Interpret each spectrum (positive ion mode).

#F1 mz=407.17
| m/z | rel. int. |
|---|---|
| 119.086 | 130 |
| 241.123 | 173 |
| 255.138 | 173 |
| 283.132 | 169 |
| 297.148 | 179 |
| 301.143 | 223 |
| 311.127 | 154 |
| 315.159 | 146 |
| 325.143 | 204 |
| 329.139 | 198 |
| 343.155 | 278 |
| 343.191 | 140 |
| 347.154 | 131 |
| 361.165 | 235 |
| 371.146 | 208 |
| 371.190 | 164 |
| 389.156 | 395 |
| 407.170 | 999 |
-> By mass alone: 119.086 C9H11+. No confident formula. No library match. tR 361 s.

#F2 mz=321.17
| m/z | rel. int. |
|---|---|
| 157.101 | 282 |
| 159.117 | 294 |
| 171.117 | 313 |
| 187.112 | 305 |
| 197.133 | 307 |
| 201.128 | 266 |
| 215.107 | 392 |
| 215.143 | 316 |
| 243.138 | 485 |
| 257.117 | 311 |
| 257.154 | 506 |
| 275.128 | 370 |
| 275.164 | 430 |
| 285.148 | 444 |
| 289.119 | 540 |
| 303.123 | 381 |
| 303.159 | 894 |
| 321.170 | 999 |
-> By mass alone: 171.117 C13H15+, 159.117 C12H15+. No confident formula. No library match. tR 361 s.

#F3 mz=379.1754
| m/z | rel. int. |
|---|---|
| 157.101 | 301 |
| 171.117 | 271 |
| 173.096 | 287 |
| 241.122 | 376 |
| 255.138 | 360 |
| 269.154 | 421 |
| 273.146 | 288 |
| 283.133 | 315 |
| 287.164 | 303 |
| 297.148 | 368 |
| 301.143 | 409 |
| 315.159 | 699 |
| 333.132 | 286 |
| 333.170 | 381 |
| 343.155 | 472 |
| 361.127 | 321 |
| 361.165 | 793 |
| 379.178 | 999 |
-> By mass alone: 171.117 C13H15+. No confident formula. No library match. tR 362 s.

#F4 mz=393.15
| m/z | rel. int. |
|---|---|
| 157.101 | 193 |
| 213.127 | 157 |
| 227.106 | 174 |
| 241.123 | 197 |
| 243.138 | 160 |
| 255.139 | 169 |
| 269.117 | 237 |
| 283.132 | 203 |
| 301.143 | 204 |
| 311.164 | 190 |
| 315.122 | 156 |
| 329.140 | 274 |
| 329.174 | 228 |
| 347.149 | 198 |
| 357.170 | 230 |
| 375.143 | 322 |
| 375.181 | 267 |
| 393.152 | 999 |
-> Reads as calcium adduct ion (CaC15H31NO6S+). tR 363 s.

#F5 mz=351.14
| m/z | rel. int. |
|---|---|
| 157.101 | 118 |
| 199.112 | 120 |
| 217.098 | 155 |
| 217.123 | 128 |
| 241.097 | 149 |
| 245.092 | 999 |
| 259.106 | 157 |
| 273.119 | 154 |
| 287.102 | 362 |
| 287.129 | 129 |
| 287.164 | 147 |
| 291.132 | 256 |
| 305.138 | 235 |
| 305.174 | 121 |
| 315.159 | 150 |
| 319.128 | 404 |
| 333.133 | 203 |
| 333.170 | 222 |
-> No confident formula. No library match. tR 364 s.

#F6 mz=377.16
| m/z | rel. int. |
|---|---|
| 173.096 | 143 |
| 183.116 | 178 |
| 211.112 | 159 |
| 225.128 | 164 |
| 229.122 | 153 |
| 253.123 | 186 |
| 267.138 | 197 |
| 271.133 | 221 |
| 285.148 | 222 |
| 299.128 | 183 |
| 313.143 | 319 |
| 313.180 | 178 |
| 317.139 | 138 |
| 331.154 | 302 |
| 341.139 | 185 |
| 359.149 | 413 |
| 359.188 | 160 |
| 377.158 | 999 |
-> No confident formula. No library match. tR 364 s.

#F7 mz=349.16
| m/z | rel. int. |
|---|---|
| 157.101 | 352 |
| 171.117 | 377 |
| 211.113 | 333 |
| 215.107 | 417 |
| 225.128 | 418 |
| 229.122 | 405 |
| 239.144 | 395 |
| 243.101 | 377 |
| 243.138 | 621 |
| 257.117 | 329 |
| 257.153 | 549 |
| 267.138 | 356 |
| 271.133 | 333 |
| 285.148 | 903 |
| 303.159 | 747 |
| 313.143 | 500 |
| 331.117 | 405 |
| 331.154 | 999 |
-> By mass alone: 171.117 C13H15+. No confident formula. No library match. tR 364 s.

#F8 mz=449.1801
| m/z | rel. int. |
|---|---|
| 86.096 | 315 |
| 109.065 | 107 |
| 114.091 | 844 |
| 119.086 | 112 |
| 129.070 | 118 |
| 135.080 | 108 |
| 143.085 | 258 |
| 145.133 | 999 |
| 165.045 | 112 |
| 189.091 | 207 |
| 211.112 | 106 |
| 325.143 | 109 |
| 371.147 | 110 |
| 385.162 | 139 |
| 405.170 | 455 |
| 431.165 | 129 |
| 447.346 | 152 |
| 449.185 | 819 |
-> By mass alone: 145.133 C7H17N2O+, 143.085 C11H11+, 135.080 C9H11O+, 129.070 C10H9+, 119.086 C9H11+, 114.091 C6H12NO+, 109.065 C7H9O+, 86.096 C5H12N+. Commonly read as 86.096 (leucine or isoleucine immonium), though other structures fit. No confident formula. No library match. tR 365 s.

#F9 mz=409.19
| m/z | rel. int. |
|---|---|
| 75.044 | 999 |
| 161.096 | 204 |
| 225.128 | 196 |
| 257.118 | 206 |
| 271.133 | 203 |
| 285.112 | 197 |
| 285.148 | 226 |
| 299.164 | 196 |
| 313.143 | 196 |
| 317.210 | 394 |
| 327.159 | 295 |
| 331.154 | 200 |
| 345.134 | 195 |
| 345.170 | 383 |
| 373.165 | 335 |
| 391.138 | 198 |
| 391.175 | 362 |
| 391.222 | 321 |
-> Reads as calcium adduct ion (CaC17H36NO5Cl+). A better scan would help confirm this. tR 366 s.

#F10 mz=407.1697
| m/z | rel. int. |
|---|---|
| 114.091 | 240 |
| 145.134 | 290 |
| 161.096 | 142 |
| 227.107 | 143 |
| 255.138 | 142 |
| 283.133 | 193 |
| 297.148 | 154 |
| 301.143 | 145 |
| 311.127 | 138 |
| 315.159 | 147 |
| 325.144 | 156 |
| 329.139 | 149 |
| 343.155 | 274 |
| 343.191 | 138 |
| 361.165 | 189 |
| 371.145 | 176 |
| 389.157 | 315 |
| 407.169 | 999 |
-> Reads as metal adduct ion. tR 367 s.

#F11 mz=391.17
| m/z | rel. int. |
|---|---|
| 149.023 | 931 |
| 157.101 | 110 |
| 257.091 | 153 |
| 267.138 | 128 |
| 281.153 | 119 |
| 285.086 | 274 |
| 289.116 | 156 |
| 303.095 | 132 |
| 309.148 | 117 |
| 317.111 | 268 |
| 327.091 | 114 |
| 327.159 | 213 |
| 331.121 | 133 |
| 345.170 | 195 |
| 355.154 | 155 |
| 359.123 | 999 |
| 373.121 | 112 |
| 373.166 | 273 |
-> Reads as calcium adduct ion (CaC16H33NO5S+). tR 368 s.

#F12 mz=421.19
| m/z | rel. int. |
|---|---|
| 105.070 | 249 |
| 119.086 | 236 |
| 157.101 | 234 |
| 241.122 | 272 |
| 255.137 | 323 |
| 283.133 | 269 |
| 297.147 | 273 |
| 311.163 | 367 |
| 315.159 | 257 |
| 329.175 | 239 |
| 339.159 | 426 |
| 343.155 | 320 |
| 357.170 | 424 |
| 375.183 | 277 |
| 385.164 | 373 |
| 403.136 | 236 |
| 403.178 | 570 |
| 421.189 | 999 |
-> Reads as calcium adduct ion (CaC18H36NO5Cl+). tR 370 s.

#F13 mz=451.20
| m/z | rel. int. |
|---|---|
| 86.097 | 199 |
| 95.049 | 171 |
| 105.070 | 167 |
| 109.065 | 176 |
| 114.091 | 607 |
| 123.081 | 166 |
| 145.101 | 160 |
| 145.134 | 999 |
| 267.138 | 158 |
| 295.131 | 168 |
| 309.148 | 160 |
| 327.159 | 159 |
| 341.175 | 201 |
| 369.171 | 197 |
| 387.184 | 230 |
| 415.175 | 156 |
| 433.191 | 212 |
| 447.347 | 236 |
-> By mass alone: 145.134 C7H17N2O+, 123.081 C8H11O+, 114.091 C6H12NO+, 109.065 C7H9O+, 105.070 C8H9+, 95.049 C6H7O+, 86.097 C5H12N+. Commonly read as 86.097 (leucine or isoleucine immonium), though other structures fit. No confident formula. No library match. tR 371 s.

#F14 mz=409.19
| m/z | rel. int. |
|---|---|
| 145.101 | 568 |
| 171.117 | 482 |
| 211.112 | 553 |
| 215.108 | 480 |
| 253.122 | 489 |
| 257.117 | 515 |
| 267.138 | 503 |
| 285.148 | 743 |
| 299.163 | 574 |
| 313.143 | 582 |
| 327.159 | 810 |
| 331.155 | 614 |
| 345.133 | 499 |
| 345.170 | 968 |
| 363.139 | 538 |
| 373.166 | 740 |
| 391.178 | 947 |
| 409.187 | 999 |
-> Reads as calcium adduct ion (CaC17H36NO5Cl+). tR 373 s.

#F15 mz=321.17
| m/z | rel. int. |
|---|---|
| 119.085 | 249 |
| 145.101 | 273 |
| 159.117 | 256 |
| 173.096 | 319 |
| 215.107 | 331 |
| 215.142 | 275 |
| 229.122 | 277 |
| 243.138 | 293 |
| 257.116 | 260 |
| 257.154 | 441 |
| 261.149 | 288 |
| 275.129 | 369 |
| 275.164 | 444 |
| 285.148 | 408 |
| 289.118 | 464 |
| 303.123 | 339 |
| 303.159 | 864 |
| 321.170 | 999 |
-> By mass alone: 159.117 C12H15+, 119.085 C9H11+. No confident formula. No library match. tR 381 s.

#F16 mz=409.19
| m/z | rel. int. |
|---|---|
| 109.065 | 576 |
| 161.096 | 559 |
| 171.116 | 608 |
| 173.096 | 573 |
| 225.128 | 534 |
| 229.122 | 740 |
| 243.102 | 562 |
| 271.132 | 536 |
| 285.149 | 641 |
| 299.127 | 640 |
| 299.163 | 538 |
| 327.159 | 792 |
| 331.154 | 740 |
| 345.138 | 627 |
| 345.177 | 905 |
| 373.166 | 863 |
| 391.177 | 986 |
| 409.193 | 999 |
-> Reads as calcium adduct ion (CaC17H36NO5Cl+). tR 385 s.

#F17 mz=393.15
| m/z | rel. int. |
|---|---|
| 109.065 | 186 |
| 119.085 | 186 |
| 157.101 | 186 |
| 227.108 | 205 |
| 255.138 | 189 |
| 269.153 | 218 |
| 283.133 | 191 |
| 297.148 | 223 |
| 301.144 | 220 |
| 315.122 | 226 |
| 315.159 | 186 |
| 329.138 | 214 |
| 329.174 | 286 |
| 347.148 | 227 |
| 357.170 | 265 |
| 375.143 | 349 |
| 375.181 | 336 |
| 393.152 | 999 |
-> Reads as calcium adduct ion (CaC15H31NO6S+). tR 386 s.

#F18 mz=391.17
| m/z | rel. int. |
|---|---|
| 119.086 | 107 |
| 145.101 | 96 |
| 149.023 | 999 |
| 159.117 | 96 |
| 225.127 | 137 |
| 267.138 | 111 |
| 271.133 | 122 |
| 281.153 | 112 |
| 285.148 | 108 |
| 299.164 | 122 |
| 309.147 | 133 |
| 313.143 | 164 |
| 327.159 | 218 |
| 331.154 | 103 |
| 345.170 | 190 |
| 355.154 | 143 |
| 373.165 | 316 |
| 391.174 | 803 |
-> Reads as calcium adduct ion (CaC16H33NO5S+). tR 388 s.

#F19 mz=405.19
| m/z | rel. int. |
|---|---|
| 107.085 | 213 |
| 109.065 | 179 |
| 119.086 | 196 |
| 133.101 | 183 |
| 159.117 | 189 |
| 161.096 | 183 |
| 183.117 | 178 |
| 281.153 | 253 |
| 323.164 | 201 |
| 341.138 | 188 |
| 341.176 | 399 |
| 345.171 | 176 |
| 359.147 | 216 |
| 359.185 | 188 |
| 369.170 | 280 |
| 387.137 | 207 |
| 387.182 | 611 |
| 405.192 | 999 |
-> By mass alone: 159.117 C12H15+, 119.086 C9H11+, 109.065 C7H9O+, 107.085 C8H11+. No confident formula. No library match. tR 391 s.

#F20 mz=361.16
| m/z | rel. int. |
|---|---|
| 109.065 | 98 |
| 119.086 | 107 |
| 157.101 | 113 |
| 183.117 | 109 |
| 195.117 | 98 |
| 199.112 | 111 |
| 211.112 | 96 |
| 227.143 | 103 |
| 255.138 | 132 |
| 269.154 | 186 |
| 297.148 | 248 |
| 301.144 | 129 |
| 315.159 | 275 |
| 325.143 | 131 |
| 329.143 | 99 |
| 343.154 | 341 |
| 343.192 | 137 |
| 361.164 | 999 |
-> By mass alone: 119.086 C9H11+, 109.065 C7H9O+. No confident formula. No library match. tR 391 s.

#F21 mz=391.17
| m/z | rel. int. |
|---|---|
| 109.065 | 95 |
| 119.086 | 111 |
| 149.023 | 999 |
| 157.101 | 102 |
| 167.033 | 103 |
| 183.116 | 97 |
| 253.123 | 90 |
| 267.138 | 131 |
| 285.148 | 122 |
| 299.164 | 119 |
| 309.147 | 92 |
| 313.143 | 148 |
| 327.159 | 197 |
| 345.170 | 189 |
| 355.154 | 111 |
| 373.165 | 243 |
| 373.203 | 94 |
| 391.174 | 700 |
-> Reads as calcium adduct ion (CaC16H33NO5S+). tR 394 s.

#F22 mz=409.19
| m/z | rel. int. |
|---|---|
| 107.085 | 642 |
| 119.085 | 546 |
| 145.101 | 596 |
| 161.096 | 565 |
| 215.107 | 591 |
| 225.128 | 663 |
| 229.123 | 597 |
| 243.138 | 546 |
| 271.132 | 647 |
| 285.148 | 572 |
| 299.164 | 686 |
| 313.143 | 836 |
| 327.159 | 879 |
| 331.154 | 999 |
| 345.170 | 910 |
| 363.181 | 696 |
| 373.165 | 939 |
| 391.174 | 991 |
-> Reads as calcium adduct ion (CaC17H36NO5Cl+). A better scan would help confirm this. tR 399 s.

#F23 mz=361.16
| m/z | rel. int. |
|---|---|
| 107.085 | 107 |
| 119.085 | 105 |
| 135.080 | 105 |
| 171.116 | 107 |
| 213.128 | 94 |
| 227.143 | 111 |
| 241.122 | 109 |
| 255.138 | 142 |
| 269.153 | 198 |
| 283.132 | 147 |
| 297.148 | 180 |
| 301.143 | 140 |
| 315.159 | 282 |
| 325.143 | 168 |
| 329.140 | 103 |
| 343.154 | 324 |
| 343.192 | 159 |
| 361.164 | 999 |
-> Reads as calcium adduct ion (CaC15H31NO4S+). tR 399 s.

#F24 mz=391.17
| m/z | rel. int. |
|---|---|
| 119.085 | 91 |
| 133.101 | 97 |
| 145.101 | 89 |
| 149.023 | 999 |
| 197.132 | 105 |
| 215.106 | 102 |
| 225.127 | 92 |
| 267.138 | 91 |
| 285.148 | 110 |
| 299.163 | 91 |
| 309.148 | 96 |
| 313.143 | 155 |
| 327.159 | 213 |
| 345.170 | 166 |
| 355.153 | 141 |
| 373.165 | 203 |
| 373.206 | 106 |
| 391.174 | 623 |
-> Reads as calcium adduct ion (CaC16H33NO5S+). tR 401 s.

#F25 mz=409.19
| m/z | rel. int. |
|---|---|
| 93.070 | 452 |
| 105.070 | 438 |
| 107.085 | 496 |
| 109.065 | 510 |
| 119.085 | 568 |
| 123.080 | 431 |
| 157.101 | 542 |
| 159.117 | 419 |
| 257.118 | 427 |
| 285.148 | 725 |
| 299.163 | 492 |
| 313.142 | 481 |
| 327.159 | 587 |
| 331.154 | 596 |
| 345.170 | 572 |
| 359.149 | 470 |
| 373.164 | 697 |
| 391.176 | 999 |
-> Reads as calcium adduct ion (CaC17H36NO5Cl+). tR 407 s.

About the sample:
Source given for the study: environmental samples
Instrument: Q Exactive
Preparation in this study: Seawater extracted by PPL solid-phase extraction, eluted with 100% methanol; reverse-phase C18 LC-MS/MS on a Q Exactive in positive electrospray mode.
Run details: method: C18 reverse phase, positive ESI, Q Exactive; latitude and longitude as deposited: 34.85 N, 121.60 W; extract: PPL solid-phase extraction, methanol elution; material: seawater dissolved organic matter
Project: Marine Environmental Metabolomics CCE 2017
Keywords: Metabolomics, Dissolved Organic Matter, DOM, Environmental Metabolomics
